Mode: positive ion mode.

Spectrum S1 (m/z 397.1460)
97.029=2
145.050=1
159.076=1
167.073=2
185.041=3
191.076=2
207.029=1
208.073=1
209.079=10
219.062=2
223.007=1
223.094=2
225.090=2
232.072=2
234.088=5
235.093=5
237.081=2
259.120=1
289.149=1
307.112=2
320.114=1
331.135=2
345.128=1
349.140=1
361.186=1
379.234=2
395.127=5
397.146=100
Best ion formula, uncertain: C17H26NaO9+. This scan alone may not settle the call. Observed at 1.9 min.

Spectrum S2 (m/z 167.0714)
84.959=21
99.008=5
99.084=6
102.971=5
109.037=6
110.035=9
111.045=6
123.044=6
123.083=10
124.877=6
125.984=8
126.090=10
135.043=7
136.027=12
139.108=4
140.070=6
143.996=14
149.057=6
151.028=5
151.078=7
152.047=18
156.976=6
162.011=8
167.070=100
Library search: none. No formula scored well. Precursor loses C5H8 to 99.008. By mass alone: 123.044 C7H7O2+, 99.008 C4H3O3+. Observed at 1.9 min.

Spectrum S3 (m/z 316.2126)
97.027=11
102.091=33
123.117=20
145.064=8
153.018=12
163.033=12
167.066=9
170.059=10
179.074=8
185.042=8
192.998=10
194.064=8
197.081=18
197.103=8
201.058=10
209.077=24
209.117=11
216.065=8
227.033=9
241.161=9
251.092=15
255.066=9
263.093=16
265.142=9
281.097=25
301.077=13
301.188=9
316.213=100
Best ion formula, uncertain: C16H30NO5+. This scan alone may not settle the call. Observed at 1.9 min.

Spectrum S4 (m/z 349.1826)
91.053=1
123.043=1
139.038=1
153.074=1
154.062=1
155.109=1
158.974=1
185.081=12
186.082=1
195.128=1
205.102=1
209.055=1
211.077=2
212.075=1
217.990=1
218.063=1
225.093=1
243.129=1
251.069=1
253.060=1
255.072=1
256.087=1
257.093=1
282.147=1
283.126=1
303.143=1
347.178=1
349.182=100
[M+Na]+ of C14H30O8; best candidate, uncertain: heptaethylene glycol, OCCOCCOCCOCCOCCOCCOCCO. This ion alone may not settle the call. Observed at 2.0 min.
Fragment ions: 185.081 C9H13O4+ | 154.062 C8H10O3+• | 139.038 C7H7O3+ | 91.053 C7H7+

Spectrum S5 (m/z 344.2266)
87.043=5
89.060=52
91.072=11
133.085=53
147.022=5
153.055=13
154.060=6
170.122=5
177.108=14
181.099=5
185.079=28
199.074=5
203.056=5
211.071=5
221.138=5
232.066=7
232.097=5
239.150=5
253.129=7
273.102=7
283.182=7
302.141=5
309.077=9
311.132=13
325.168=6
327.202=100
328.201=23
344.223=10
Best ion formula, uncertain: C14H34NO8+. This scan alone may not settle the call. Observed at 2.0 min.

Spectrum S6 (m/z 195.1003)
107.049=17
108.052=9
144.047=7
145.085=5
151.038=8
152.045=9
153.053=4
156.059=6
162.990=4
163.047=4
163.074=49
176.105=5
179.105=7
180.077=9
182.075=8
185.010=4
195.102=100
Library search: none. No formula scored well. Precursor loses CH4O to 163.074. By mass alone: 152.045 C6H6N3O2+. Observed at 2.0 min.

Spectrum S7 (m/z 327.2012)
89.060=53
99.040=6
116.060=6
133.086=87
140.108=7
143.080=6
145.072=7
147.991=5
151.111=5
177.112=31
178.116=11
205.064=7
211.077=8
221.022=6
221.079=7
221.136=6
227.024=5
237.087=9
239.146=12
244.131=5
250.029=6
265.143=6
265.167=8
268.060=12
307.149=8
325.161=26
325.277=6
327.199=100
[M+H]+ of C14H30O8, probably heptaethylene glycol, OCCOCCOCCOCCOCCOCCOCCO. Class: Organooxygen compounds. Observed at 2.0 min.
Structure candidates for C14H30O8 [M+H]+, most likely first: heptaethylene glycol, OCCOCCOCCOCCOCCOCCOCCO, p=0.78 | not listed, p=0.22
Fragment ions: 327.199 C14H31O8+ precursor | 177.112 C8H17O4+ | 151.111 C10H15O+ | 133.086 C6H13O3+ | 89.060 C4H9O2+

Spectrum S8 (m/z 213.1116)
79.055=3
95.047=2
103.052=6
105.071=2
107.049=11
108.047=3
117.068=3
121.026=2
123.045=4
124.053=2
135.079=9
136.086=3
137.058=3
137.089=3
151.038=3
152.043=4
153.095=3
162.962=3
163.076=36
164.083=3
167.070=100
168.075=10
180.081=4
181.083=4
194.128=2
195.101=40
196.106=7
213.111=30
C11H17O4+; most likely C11H16O4 as [M+H]+. No structure assigned. This scan alone may not settle the call. Observed at 2.0 min.
Structure candidates for C11H16O4 [M+H]+, most likely first: 4-(3-hydroxypropyl)-2,6-dimethoxyphenol, COc1cc(CCCO)cc(OC)c1O, p=0.18 | 6-(4-hydroxybutan-2-yl)-5-methoxy-4-methylpyran-2-one, COc1c(C)cc(=O)oc1C(C)CCO, p=0.04 | Xylapyrone C, COc1cc(CCCCCO)oc(=O)c1, p=0.03 | not listed, p=0.75
Fragment ions: 213.111 C11H17O4+ precursor | 195.101 C11H15O3+ (loss of H2O) | 167.070 C9H11O3+ (loss of C2H6O) | 163.076 C10H11O2+ (loss of CH6O2) | 107.049 C7H7O+

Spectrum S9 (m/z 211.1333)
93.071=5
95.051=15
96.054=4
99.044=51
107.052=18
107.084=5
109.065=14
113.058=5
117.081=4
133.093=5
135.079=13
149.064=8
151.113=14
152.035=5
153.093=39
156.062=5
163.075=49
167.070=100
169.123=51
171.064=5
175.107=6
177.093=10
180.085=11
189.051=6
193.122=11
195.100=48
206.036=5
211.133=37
Ion formula C12H19O3+; adduct and structure open. This scan alone may not settle the call. Observed at 2.0 min.
Structure candidates for C12H18O3 [M+H]+, most likely first: 3-[(E)-oct-1-enyl]oxolane-2,5-dione, CCCCCCC=CC1CC(=O)OC1=O, p=0.11 | C=CC1=COC(C2COC(C)(C)O2)CC1, p=0.04 | not listed, p=0.85
Fragment ions: 211.133 C12H19O3+ precursor | 193.122 C12H17O2+ (loss of H2O) | 167.070 C9H11O3+ (loss of C3H8) | 163.075 C10H11O2+ (loss of C2H8O) | 109.065 C7H9O+ | 99.044 C5H7O2+

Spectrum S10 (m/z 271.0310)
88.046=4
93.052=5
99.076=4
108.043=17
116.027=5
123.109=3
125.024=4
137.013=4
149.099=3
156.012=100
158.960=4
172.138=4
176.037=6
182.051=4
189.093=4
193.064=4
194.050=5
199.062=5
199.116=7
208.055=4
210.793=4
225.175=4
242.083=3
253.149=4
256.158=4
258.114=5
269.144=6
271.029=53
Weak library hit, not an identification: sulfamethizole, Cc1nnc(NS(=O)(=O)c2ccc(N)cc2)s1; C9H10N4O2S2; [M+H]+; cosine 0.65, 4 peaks. No formula scored well. Observed at 2.0 min.

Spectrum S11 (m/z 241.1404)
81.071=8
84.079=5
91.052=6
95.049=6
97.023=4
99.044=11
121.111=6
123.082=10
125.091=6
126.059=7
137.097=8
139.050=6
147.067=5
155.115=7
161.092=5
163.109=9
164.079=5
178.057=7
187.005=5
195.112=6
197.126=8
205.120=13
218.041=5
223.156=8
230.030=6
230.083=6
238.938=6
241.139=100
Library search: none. No formula scored well. Precursor loses 2 H2O to 205.120. Observed at 2.1 min.

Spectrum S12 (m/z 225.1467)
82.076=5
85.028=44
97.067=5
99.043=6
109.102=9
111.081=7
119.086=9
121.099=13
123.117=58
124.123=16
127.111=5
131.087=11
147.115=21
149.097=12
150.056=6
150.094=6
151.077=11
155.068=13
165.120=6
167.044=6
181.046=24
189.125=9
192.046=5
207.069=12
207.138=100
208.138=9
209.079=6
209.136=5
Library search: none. No formula scored well. By mass alone: 149.097 C10H13O+, 123.117 C9H15+, 111.081 C7H11O+, 85.028 C4H5O2+. Observed at 2.1 min.

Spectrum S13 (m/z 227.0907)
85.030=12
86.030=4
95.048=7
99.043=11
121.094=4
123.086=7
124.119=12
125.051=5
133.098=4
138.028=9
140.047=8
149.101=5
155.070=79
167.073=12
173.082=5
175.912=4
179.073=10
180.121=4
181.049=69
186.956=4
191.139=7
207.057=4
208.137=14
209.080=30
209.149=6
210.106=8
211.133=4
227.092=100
C11H15O5+; most likely C11H14O5 as [M+H]+. No structure assigned. Observed at 2.1 min.
Structure candidates for C11H14O5 [M+H]+, most likely first: COc1cc(C(=O)CCO)cc(OC)c1O, p=0.33 | not listed, p=0.67
Fragment ions: 227.092 C11H15O5+ precursor | 209.080 C11H13O4+ (loss of H2O) | 181.049 C9H9O4+ (loss of C2H6O) | 155.070 C8H11O3+ (loss of C3H4O2) | 140.047 C7H8O3+• | 99.043 C5H7O2+ | 95.048 C6H7O+

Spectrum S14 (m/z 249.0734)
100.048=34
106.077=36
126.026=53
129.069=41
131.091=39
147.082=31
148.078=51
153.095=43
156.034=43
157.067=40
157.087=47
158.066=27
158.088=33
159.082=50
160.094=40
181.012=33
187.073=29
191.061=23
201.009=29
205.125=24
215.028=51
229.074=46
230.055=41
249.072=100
Best ion formula, uncertain: C11H14NaO5+. This ion alone may not settle the call. Observed at 2.1 min.

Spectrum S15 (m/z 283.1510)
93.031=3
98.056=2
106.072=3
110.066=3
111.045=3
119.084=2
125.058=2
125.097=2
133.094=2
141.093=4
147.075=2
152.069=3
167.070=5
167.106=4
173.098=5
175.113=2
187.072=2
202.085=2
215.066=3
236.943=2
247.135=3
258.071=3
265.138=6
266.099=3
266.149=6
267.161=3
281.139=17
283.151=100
Best ion formula, uncertain: C13H24NaO5+. This scan alone may not settle the call. Observed at 2.1 min.

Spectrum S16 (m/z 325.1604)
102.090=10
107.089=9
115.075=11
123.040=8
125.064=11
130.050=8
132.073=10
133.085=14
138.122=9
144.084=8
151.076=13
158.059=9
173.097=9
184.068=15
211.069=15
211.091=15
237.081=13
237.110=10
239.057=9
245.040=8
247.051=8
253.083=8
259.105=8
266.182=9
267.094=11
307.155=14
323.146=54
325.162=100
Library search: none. No formula scored well. By mass alone: 130.050 C5H8NO3+, 115.075 C6H11O2+. Observed at 2.1 min.

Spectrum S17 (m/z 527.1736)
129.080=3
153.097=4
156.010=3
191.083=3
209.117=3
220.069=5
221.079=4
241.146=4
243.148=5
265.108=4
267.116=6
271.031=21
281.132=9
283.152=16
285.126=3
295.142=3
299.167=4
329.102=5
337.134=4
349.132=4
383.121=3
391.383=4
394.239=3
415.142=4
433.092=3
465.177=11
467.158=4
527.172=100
Best ion formula, uncertain: C22H32NaO13+. This scan alone may not settle the call. Observed at 2.2 min.

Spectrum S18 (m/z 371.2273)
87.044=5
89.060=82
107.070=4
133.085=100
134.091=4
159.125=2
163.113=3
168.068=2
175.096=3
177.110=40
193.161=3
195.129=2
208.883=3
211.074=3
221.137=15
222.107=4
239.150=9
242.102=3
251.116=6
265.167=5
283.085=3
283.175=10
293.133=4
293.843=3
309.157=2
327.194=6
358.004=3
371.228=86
Ion formula C16H35O9+; adduct and structure open. This scan alone may not settle the call. Observed at 2.2 min.
Fragment ions: 371.228 C16H35O9+ precursor | 283.175 C12H27O7+ (loss of C4H8O2) | 133.085 C6H13O3+ | 89.060 C4H9O2+ | 87.044 C4H7O2+

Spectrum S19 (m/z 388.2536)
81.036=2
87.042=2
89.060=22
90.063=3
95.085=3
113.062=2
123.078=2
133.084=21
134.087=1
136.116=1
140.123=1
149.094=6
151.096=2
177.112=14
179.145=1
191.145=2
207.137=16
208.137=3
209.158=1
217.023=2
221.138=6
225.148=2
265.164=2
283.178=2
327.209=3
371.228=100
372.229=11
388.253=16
[M+NH4]+ of C16H34O9, probably Octaethylene glycol, OCCOCCOCCOCCOCCOCCOCCOCCO. Class: Organooxygen compounds. Observed at 2.2 min.
Structure candidates for C16H34O9 [M+NH4]+, most likely first: Octaethylene glycol, OCCOCCOCCOCCOCCOCCOCCOCCO, p=0.83 | not listed, p=0.17
Fragment ions: 388.253 C16H38NO9+ precursor | 371.228 C16H35O9+ (loss of NH3) | 207.137 C13H19O2+ | 177.112 C8H17O4+ | 89.060 C4H9O2+
